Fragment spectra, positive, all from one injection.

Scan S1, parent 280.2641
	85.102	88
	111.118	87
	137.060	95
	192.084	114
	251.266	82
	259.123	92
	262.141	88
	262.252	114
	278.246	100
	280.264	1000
Tentative composition C18H34NO+. RT = 300 s

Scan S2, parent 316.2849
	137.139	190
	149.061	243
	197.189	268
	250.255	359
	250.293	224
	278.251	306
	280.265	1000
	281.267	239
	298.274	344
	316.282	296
Composition C18H38NO3+; not identified further. RT = 298 s

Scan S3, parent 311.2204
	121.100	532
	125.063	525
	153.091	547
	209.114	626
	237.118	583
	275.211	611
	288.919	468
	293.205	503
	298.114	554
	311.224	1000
Tentative composition C18H31O4+. A better scan would help confirm this. Much of the strong signal is not assigned to this ion. RT = 303 s

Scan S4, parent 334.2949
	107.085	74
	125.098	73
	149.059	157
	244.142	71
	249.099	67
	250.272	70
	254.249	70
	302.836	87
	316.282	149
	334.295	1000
Tentative composition C18H40NO4+. RT = 308 s

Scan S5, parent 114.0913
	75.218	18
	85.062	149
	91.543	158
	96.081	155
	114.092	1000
Tentative composition C6H12NO+. A better scan would help confirm this. RT = 311 s

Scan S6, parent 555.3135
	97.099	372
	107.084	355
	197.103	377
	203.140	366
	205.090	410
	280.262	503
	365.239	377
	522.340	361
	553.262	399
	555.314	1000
Tentative composition C27H48NaO10+. Another ion of the same compound would help confirm this. Much of the strong signal is not assigned to this ion. RT = 300 s

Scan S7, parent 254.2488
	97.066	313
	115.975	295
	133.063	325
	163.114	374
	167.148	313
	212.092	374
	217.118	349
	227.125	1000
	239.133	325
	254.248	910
Tentative composition C16H32NO+. A better scan would help confirm this. Much of the strong signal is not assigned to this ion. RT = 306 s

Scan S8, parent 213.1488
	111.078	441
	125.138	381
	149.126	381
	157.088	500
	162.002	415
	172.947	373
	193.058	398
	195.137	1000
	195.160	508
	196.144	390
Tentative composition C12H21O3+. Much of the strong signal is not assigned to this ion. RT = 306 s

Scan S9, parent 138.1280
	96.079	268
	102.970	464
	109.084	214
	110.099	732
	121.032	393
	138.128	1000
Tentative composition C9H16N+. Much of the strong signal is not assigned to this ion. RT = 292 s

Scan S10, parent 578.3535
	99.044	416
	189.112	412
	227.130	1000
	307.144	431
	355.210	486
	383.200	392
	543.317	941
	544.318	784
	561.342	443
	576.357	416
Tentative composition C28H52NO11+. A better scan would help confirm this. RT = 307 s

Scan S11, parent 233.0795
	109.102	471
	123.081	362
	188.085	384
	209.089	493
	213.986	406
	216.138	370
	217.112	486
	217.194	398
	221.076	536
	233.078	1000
Tentative composition C11H14NaO4+. A better scan would help confirm this. Much of the strong signal is not assigned to this ion. RT = 303 s

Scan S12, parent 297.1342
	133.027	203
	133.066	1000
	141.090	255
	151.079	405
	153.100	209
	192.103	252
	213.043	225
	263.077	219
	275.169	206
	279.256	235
Formula: undetermined. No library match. RT = 307 s

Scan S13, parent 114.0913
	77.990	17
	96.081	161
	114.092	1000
Likely formula C6H11NO ([M+H]+, ion C6H12NO+). A better scan would help confirm this. RT = 303 s.
Peak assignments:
96.081 C6H10N+
114.092 precursor
Ranked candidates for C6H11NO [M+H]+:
Caprolactam, OC1=NCCCCC1 (0.21)
not listed (0.79)

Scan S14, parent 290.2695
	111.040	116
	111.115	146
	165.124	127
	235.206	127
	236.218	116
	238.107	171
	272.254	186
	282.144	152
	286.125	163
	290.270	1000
Tentative composition C16H36NO3+. A better scan would help confirm this. Much of the strong signal is not assigned to this ion. RT = 294 s

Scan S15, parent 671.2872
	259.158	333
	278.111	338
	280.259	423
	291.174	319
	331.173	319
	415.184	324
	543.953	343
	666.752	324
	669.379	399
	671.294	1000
Tentative composition C30H48NaO15+. Another ion of the same compound would help confirm this. RT = 300 s

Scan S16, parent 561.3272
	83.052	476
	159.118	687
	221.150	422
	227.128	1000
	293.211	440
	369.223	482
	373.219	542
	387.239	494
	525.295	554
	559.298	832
Composition C28H49O11+; not identified further. A better scan would help confirm this. RT = 308 s

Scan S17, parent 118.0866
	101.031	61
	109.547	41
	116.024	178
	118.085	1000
Tentative composition C5H12NO2+. A better scan would help confirm this. RT = 308 s

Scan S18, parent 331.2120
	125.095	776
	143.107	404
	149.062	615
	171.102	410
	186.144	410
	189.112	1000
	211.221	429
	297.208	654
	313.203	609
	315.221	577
Tentative composition C17H31O6+. A better scan would help confirm this. Much of the strong signal is not assigned to this ion. RT = 293 s

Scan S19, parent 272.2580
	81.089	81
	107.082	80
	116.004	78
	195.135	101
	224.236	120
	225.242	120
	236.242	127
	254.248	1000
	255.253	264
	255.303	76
Likely formula C16H33NO2 ([M+H]+, ion C16H34NO2+). RT = 304 s.
Peak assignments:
224.236 C15H30N+
254.248 C16H32NO+

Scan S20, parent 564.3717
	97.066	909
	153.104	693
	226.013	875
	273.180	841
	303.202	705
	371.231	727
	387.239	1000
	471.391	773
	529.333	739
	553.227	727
Tentative composition C28H54NO10+. A better scan would help confirm this. RT = 313 s

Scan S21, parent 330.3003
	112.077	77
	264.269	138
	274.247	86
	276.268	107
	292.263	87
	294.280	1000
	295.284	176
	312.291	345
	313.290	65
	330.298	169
Composition C19H40NO3+; not identified further. A better scan would help confirm this. RT = 318 s.
Peak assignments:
264.269 C18H34N+
276.268 C19H34N+
294.280 C19H36NO+
312.291 C19H38NO2+
330.298 precursor

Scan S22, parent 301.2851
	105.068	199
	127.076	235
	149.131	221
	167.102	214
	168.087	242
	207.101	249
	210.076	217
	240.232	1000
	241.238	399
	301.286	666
Tentative composition C17H37N2O2+. RT = 292 s

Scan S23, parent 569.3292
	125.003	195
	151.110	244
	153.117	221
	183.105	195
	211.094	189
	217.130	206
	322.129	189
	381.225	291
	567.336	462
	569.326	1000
Tentative composition C28H50NaO10+. Another ion of the same compound would help confirm this. Much of the strong signal is not assigned to this ion. RT = 311 s

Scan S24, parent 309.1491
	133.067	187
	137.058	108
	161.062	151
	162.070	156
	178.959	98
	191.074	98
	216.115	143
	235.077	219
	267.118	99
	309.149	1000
Tentative composition C20H21O3+. RT = 298 s

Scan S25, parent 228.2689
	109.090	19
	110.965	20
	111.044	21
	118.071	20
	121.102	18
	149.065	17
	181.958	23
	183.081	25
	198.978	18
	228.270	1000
Tentative composition C15H34N+. A better scan would help confirm this. RT = 311 s

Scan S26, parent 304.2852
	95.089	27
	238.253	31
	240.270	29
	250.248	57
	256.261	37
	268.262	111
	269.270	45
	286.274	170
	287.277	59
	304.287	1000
Tentative composition C17H38NO3+. RT = 311 s.
Peak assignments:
238.253 C16H32N+
240.270 C16H34N+
268.262 C17H34NO+
286.274 C17H36NO2+
304.287 precursor

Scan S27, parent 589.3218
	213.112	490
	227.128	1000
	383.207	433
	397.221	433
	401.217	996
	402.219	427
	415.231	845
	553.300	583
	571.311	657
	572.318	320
Tentative composition C29H49O12+. RT = 314 s.
Peak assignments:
213.112 C11H17O4+
227.128 C12H19O4+
383.207 C20H31O7+
397.221 C21H33O7+
401.217 C20H33O8+
415.231 C21H35O8+
553.300 C29H45O10+
571.311 C29H47O11+
572.318 C29H48O11+•

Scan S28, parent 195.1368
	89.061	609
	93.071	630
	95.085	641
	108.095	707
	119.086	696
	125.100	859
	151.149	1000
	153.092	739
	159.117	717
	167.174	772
Tentative composition C12H19O2+. RT = 304 s

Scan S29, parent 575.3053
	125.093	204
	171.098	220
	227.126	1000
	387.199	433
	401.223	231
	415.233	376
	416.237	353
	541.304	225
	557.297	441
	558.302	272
Composition C28H47O12+; not identified further. A better scan would help confirm this. RT = 302 s

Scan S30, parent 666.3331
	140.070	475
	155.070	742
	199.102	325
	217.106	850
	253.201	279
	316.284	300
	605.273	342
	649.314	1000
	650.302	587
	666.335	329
Composition C30H52NO15+; not identified further. A better scan would help confirm this. RT = 299 s

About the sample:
Organism listed for the study: Homo sapiens
Acquired on: maXis
Preparation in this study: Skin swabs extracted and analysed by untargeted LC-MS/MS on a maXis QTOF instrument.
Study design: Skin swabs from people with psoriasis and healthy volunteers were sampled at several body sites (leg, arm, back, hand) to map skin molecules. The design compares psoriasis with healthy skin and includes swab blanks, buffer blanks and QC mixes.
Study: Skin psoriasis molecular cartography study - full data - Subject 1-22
